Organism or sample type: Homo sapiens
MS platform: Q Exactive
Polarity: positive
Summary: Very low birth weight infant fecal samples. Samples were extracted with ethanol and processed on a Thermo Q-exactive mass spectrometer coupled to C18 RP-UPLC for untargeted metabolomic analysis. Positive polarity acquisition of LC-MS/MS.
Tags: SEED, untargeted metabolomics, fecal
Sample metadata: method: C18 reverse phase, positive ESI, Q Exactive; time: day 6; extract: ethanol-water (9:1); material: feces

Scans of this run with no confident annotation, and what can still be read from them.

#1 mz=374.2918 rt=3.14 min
339.181;33
293.211;44 (C18H29O3+)
275.200;40 (C18H27O2+)
227.128;54
185.081;59 (C9H13O4+)
183.102;35 (C10H15O3+)
163.112;37 (C11H15O+)
155.107;100 (C9H15O2+)
153.091;41 (C9H13O2+)
149.096;36 (C10H13O+)
137.096;47 (C9H13O+)
135.081;46 (C9H11O+)
133.101;44 (C10H13+)
125.096;78 (C8H13O+)
123.080;51 (C8H11O+)
121.101;43 (C9H13+)
119.086;42 (C9H11+)
113.060;44 (C6H9O2+)
109.101;53 (C8H13+)
109.065;33 (C7H9O+)
107.086;54 (C8H11+)
99.044;60 (C5H7O2+)
97.028;51 (C5H5O2+)
95.086;67 (C7H11+)
93.070;54 (C7H9+)
81.070;46 (C6H9+)
69.034;48 (C4H5O+)
59.050;43 (C3H7O+)
Interpretation: Tentative composition C20H40NO5+.

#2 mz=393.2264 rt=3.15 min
393.226;100 (C22H33O6+ (precursor))
233.115;54
189.113;17 (C9H17O4+)
183.101;14 (C10H15O3+)
155.107;14 (C9H15O2+)
150.027;17
149.096;17 (C10H13O+)
149.024;36 (C8H5O3+)
135.080;18 (C9H11O+)
133.101;13 (C10H13+)
127.112;13 (C8H15O+)
127.075;17 (C7H11O2+)
125.096;36 (C8H13O+)
123.081;20 (C8H11O+)
121.101;16 (C9H13+)
119.086;16 (C9H11+)
109.101;15 (C8H13+)
109.065;16 (C7H9O+)
107.086;25 (C8H11+)
99.080;17 (C6H11O+)
99.044;23 (C5H7O2+)
95.086;27 (C7H11+)
93.070;17 (C7H9+)
85.065;16 (C5H9O+)
81.070;19 (C6H9+)
71.086;18 (C5H11+)
71.050;15 (C4H7O+)
67.055;14 (C5H7+)
Interpretation: Tentative composition C22H33O6+. Another ion of the same compound would help confirm this.

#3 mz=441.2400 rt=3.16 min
441.243;100 (C25H38KO4+ (precursor))
209.117;11 (C12H17O3+)
167.107;11 (C10H15O2+)
155.107;14 (C9H15O2+)
153.091;11 (C9H13O2+)
149.096;12 (C10H13O+)
147.117;11 (C11H15+)
135.081;12 (C9H11O+)
133.101;11 (C10H13+)
127.112;17 (C8H15O+)
127.075;13 (C7H11O2+)
125.096;19 (C8H13O+)
123.080;15 (C8H11O+)
121.101;13 (C9H13+)
111.080;11 (C7H11O+)
109.101;15 (C8H13+)
109.065;14 (C7H9O+)
107.086;16 (C8H11+)
101.060;24 (C5H9O2+)
99.044;28 (C5H7O2+)
95.086;20 (C7H11+)
95.049;12 (C6H7O+)
93.070;15 (C7H9+)
85.065;11 (C5H9O+)
83.049;11 (C5H7O+)
81.070;11 (C6H9+)
71.050;14 (C4H7O+)
59.050;19 (C3H7O+)
Interpretation: Tentative composition C25H38KO4+. A better scan would help confirm this.

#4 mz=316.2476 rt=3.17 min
253.086;9
209.060;10
189.112;8 (C9H17O4+)
175.097;18 (C8H15O4+)
157.086;5 (C8H13O3+)
150.063;15
149.060;100 (C9H9O2+)
133.101;4
129.091;19 (C7H13O2+)
125.096;12 (C8H13O+)
111.081;17 (C7H11O+)
109.101;6 (C8H13+)
109.065;5 (C7H9O+)
107.086;7 (C8H11+)
105.034;19 (C7H5O+)
99.081;4
99.044;5 (C5H7O2+)
97.101;8 (C7H13+)
95.086;8 (C7H11+)
93.070;15 (C7H9+)
91.054;4
83.086;19 (C6H11+)
81.070;8 (C6H9+)
79.055;4
69.070;6 (C5H9+)
67.055;5 (C5H7+)
59.050;17 (C3H7O+)
55.055;5 (C4H7+)
Interpretation: Ion formula C17H34NO4+; adduct and structure open. A better scan would help confirm this.

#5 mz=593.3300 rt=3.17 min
593.330;98 (C30H50NaO10+ (precursor))
477.245;35 (C24H38NaO8+)
401.219;32 (C20H33O8+)
377.194;50
245.138;35 (C12H21O5+)
227.128;67 (C12H19O4+)
213.112;36 (C11H17O4+)
189.112;39 (C9H17O4+)
165.091;31 (C10H13O2+)
155.107;28 (C9H15O2+)
143.107;35 (C8H15O2+)
139.076;69 (C8H11O2+)
135.080;30 (C9H11O+)
125.096;100 (C8H13O+)
123.081;39 (C8H11O+)
111.080;33 (C7H11O+)
109.101;34 (C8H13+)
109.065;36 (C7H9O+)
107.086;54 (C8H11+)
99.044;37 (C5H7O2+)
97.101;41 (C7H13+)
97.065;43 (C6H9O+)
95.086;45 (C7H11+)
93.070;32 (C7H9+)
83.086;50 (C6H11+)
83.049;36 (C5H7O+)
81.070;59 (C6H9+)
59.050;54 (C3H7O+)
Interpretation: Likely formula C30H50O10 ([M+Na]+, ion C30H50NaO10+). Another ion of the same compound would help confirm this.

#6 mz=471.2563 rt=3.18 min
227.128;69 (C12H19O4+)
183.102;57 (C10H15O3+)
181.123;37 (C11H17O2+)
167.107;38 (C10H15O2+)
165.091;53 (C10H13O2+)
163.112;48 (C11H15O+)
153.091;41 (C9H13O2+)
149.097;50 (C10H13O+)
143.107;40 (C8H15O2+)
140.068;100
127.112;41 (C8H15O+)
127.076;40 (C7H11O2+)
125.096;96 (C8H13O+)
123.081;56 (C8H11O+)
111.081;39 (C7H11O+)
109.101;45 (C8H13+)
109.065;51 (C7H9O+)
107.086;65 (C8H11+)
99.044;74 (C5H7O2+)
97.101;39 (C7H13+)
97.065;43 (C6H9O+)
95.086;54 (C7H11+)
95.049;42 (C6H7O+)
93.070;47 (C7H9+)
89.060;45 (C4H9O2+)
85.065;39 (C5H9O+)
83.049;37 (C5H7O+)
81.070;41 (C6H9+)
Interpretation: Tentative composition C24H39O9+. A better scan would help confirm this.

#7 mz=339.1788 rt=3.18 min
339.178;100 (C16H28NaO6+ (precursor))
305.174;16
276.196;17
221.154;15 (C14H21O2+)
181.063;24
153.091;23 (C9H13O2+)
151.076;25 (C9H11O2+)
149.096;18 (C10H13O+)
137.096;17 (C9H13O+)
135.081;19 (C9H11O+)
133.101;18 (C10H13+)
125.096;29 (C8H13O+)
123.081;26 (C8H11O+)
121.101;18 (C9H13+)
119.086;18 (C9H11+)
109.101;24 (C8H13+)
109.065;23 (C7H9O+)
107.086;30 (C8H11+)
105.070;15 (C8H9+)
101.060;26 (C5H9O2+)
99.081;16 (C6H11O+)
99.044;22 (C5H7O2+)
95.086;31 (C7H11+)
93.070;28 (C7H9+)
85.065;19 (C5H9O+)
81.070;28 (C6H9+)
71.050;17 (C4H7O+)
67.055;15 (C5H7+)
Interpretation: Likely formula C16H28O6 ([M+Na]+, ion C16H28NaO6+). Another ion of the same compound would help confirm this.

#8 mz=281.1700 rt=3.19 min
281.173;63 (C14H26NaO4+ (precursor))
263.164;56
245.154;31
155.107;34 (C9H15O2+)
141.091;26 (C8H13O2+)
137.096;34 (C9H13O+)
135.117;26 (C10H15+)
133.101;30 (C10H13+)
127.112;25 (C8H15O+)
125.096;34 (C8H13O+)
123.081;41 (C8H11O+)
123.044;40 (C7H7O2+)
121.101;42 (C9H13+)
117.091;26 (C6H13O2+)
111.081;40 (C7H11O+)
109.101;100 (C8H13+)
109.065;32 (C7H9O+)
107.086;41 (C8H11+)
99.081;31 (C6H11O+)
99.044;26 (C5H7O2+)
95.086;68 (C7H11+)
95.049;27 (C6H7O+)
93.070;36 (C7H9+)
81.070;66 (C6H9+)
71.086;26 (C5H11+)
69.070;31 (C5H9+)
67.055;44 (C5H7+)
59.050;94 (C3H7O+)
Interpretation: Tentative composition C14H26NaO4+. A better scan would help confirm this.
Ranked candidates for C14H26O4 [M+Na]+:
- Tetradecanedioic acid, O=C(O)CCCCCCCCCCCCC(=O)O: 14%
- none of these: 86%

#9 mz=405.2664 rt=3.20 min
371.244;74
369.241;84
351.231;69
333.221;57
277.216;45 (C18H29O2+)
229.142;48 (C12H21O4+)
197.153;46 (C12H21O2+)
173.096;60 (C12H13O+)
147.081;44 (C10H11O+)
137.096;41 (C9H13O+)
135.081;49 (C9H11O+)
133.101;53 (C10H13+)
125.096;100 (C8H13O+)
123.080;42 (C8H11O+)
121.101;55 (C9H13+)
121.065;76 (C8H9O+)
119.086;59 (C9H11+)
109.101;82 (C8H13+)
109.065;58 (C7H9O+)
107.086;87 (C8H11+)
99.081;44 (C6H11O+)
99.044;52 (C5H7O2+)
97.101;44 (C7H13+)
95.086;99 (C7H11+)
93.070;75 (C7H9+)
83.086;43 (C6H11+)
81.070;81 (C6H9+)
67.055;59 (C5H7+)
Interpretation: Tentative composition C21H41O5S+. The call may need more than this one scan.

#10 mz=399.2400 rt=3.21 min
399.237;46 (C21H35O7+ (precursor))
209.117;43 (C12H17O3+)
163.076;32 (C10H11O2+)
151.112;34 (C10H15O+)
149.060;59 (C9H9O2+)
137.096;33 (C9H13O+)
133.101;42 (C10H13+)
125.096;73 (C8H13O+)
123.081;35 (C8H11O+)
121.101;37 (C9H13+)
119.086;33 (C9H11+)
111.080;42 (C7H11O+)
109.101;100 (C8H13+)
109.065;33 (C7H9O+)
107.086;55 (C8H11+)
99.081;42 (C6H11O+)
99.044;80 (C5H7O2+)
97.101;41 (C7H13+)
95.086;60 (C7H11+)
95.049;32 (C6H7O+)
93.070;54 (C7H9+)
89.060;54 (C4H9O2+)
83.086;56 (C6H11+)
81.070;54 (C6H9+)
73.029;52 (C3H5O2+)
71.086;43 (C5H11+)
71.050;44 (C4H7O+)
67.055;41 (C5H7+)
Interpretation: Tentative composition C21H35O7+.

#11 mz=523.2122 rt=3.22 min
523.213;100 (C24H36NaO11+ (precursor))
463.195;67 (C22H32NaO9+)
403.173;33
227.128;15 (C12H19O4+)
201.128;31 (C14H17O+)
159.117;20 (C12H15+)
145.101;15 (C11H13+)
143.107;20 (C8H15O2+)
143.086;28 (C11H11+)
140.069;18
135.081;15 (C9H11O+)
133.101;17 (C10H13+)
131.086;18 (C10H11+)
125.096;30 (C8H13O+)
123.081;15 (C8H11O+)
123.042;30 (C5H8NaO2+)
119.086;16 (C9H11+)
117.070;61 (C9H9+)
109.101;21 (C8H13+)
109.065;17 (C7H9O+)
107.086;28 (C8H11+)
105.070;15 (C8H9+)
99.081;14 (C6H11O+)
95.086;15 (C7H11+)
95.049;23 (C6H7O+)
93.070;23 (C7H9+)
81.070;25 (C6H9+)
71.049;17 (C4H7O+)
Interpretation: Likely formula C24H36O11 ([M+Na]+, ion C24H36NaO11+). Another ion of the same compound would help confirm this.

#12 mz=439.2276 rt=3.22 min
439.229;100 (C21H36NaO8+ (precursor))
227.128;11 (C12H19O4+)
213.111;7
197.154;91 (C12H21O2+)
163.112;10 (C11H15O+)
149.096;8 (C10H13O+)
145.101;6 (C11H13+)
135.117;9 (C10H15+)
133.102;7 (C10H13+)
133.086;8 (C6H13O3+)
127.075;6 (C7H11O2+)
125.096;8 (C8H13O+)
123.080;7 (C8H11O+)
121.101;9 (C9H13+)
111.080;8 (C7H11O+)
109.101;7 (C8H13+)
109.065;7 (C7H9O+)
107.086;11 (C8H11+)
103.039;42 (C4H7O3+)
99.044;11 (C5H7O2+)
97.065;7 (C6H9O+)
95.086;14 (C7H11+)
95.049;6 (C6H7O+)
93.070;8 (C7H9+)
89.060;10 (C4H9O2+)
83.086;8 (C6H11+)
81.070;11 (C6H9+)
59.050;6 (C3H7O+)
Interpretation: Likely formula C21H36O8 ([M+Na]+, ion C21H36NaO8+). A better scan would help confirm this.

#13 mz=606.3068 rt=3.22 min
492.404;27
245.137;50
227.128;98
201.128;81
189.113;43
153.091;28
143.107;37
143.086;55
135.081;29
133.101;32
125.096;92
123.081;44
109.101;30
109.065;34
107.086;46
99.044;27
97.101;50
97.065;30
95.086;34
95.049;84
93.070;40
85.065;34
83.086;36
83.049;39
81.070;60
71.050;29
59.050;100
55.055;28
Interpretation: Low-mass fragments fit 143.086 C11H11+, 133.101 C10H13+, 109.101 C8H13+, 107.086 C8H11+, 97.101 C7H13+, 95.086 C7H11+, 93.070 C7H9+, 83.086 C6H11+, 81.070 C6H9+, 59.050 C3H7O+, 55.055 C4H7+. Candidate ion formulas, none certain: C35H44NO8+, score 0.13.

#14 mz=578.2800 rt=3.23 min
381.191;6 (C20H29O7+)
321.169;11 (C18H25O5+)
261.148;22 (C16H21O3+)
219.138;5 (C14H19O2+)
202.131;16
201.127;100 (C14H17O+)
183.117;26 (C14H15+)
173.096;6 (C12H13O+)
168.094;5
159.117;33 (C12H15+)
157.101;11 (C12H13+)
155.086;11 (C12H11+)
147.081;13 (C10H11O+)
144.089;12
143.086;97 (C11H11+)
141.070;7 (C11H9+)
131.086;19 (C10H11+)
129.070;8 (C10H9+)
121.065;11 (C8H9O+)
119.086;7 (C9H11+)
117.070;21 (C9H9+)
105.070;6 (C8H9+)
95.049;75 (C6H7O+)
93.070;6 (C7H9+)
91.054;8 (C7H7+)
83.049;11 (C5H7O+)
81.070;14 (C6H9+)
79.054;7 (C6H7+)
Interpretation: Likely formula C26H40O13 ([M+NH4]+, ion C26H44NO13+).

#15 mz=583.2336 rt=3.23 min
583.234;75 (C26H40NaO13+ (precursor))
523.215;45 (C24H36NaO11+)
463.194;38
403.174;27 (C20H28NaO7+)
343.152;18 (C18H24NaO5+)
201.127;58 (C14H17O+)
183.117;19 (C14H15+)
159.117;31 (C12H15+)
157.101;14 (C12H13+)
155.086;16 (C12H11+)
143.086;100 (C11H11+)
131.086;25 (C10H11+)
125.096;18 (C8H13O+)
123.081;18 (C8H11O+)
121.065;17 (C8H9O+)
119.085;14 (C9H11+)
117.070;27 (C9H9+)
109.101;15 (C8H13+)
109.065;16 (C7H9O+)
107.086;20 (C8H11+)
105.070;14 (C8H9+)
99.044;17 (C5H7O2+)
95.086;19 (C7H11+)
95.049;62 (C6H7O+)
93.070;17 (C7H9+)
83.049;20 (C5H7O+)
81.070;21 (C6H9+)
71.049;16 (C4H7O+)
Interpretation: Tentative composition C26H40NaO13+.

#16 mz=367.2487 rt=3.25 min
349.237;24 (C21H33O4+)
276.204;21
275.200;100 (C18H27O2+)
191.143;14 (C13H19O+)
180.990;38
163.112;15 (C11H15O+)
149.096;33 (C10H13O+)
147.117;17 (C11H15+)
137.096;16 (C9H13O+)
133.101;18 (C10H13+)
131.086;13 (C10H11+)
125.096;16 (C8H13O+)
121.101;11 (C9H13+)
119.086;18 (C9H11+)
109.101;16 (C8H13+)
107.086;28 (C8H11+)
107.049;24 (C7H7O+)
105.070;17 (C8H9+)
99.044;20 (C5H7O2+)
95.086;12 (C7H11+)
93.070;18 (C7H9+)
91.054;14 (C7H7+)
85.065;12 (C5H9O+)
81.070;20 (C6H9+)
79.054;19 (C6H7+)
67.055;17 (C5H7+)
57.070;13 (C4H9+)
55.055;14 (C4H7+)
Interpretation: A weak lead: MG 18:4;O, C21H34O5, [M+H]+.

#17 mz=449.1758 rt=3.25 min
449.178;100 (C21H30NaO9+ (precursor))
333.095;13 (C15H18NaO7+)
245.138;6 (C12H21O5+)
229.143;7 (C12H21O4+)
229.069;11 (C8H14NaO6+)
227.128;8 (C12H19O4+)
209.117;6 (C12H17O3+)
189.112;6 (C9H17O4+)
149.096;10 (C10H13O+)
149.060;6 (C9H9O2+)
140.068;5
133.101;12 (C10H13+)
133.065;6 (C9H9O+)
131.086;8 (C10H11+)
125.096;12 (C8H13O+)
123.080;5 (C8H11O+)
121.101;7 (C9H13+)
109.101;6 (C8H13+)
107.086;8 (C8H11+)
105.070;6 (C8H9+)
99.044;6 (C5H7O2+)
97.101;7 (C7H13+)
95.086;6 (C7H11+)
93.070;9 (C7H9+)
83.086;5 (C6H11+)
83.049;5 (C5H7O+)
81.070;8 (C6H9+)
67.055;6 (C5H7+)
Interpretation: Tentative composition C21H30NaO9+. Another ion of the same compound would help confirm this.

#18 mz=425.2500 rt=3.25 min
425.252;100 (C23H37O7+ (precursor))
275.127;4
227.128;5 (C12H19O4+)
209.116;5 (C12H17O3+)
163.112;6 (C11H15O+)
159.044;5 (C10H7O2+)
149.096;4 (C10H13O+)
145.101;3 (C11H13+)
135.081;4 (C9H11O+)
125.096;6 (C8H13O+)
123.081;4 (C8H11O+)
121.101;4 (C9H13+)
119.086;4 (C9H11+)
111.081;4 (C7H11O+)
109.101;5 (C8H13+)
109.065;4 (C7H9O+)
107.086;6 (C8H11+)
102.091;13
101.060;4 (C5H9O2+)
99.044;5 (C5H7O2+)
97.101;3 (C7H13+)
95.086;7 (C7H11+)
95.049;4 (C6H7O+)
93.070;5 (C7H9+)
83.086;4 (C6H11+)
83.050;4 (C5H7O+)
81.070;6 (C6H9+)
71.050;4 (C4H7O+)
Interpretation: Tentative composition C23H37O7+. A better scan would help confirm this.

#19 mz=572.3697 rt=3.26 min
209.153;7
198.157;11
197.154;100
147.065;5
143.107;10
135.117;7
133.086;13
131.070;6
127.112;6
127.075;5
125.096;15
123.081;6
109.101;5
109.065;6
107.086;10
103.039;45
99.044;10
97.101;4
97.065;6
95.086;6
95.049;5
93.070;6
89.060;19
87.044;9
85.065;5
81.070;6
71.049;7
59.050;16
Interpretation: Low-mass fragments fit 135.117 C10H15+, 109.101 C8H13+, 107.086 C8H11+, 103.039 C4H7O3+, 95.086 C7H11+, 93.070 C7H9+, 89.060 C4H9O2+, 87.044 C4H7O2+, 81.070 C6H9+, 59.050 C3H7O+. Candidate ion formulas, none certain: C30H55NO7P+, score 0.46.
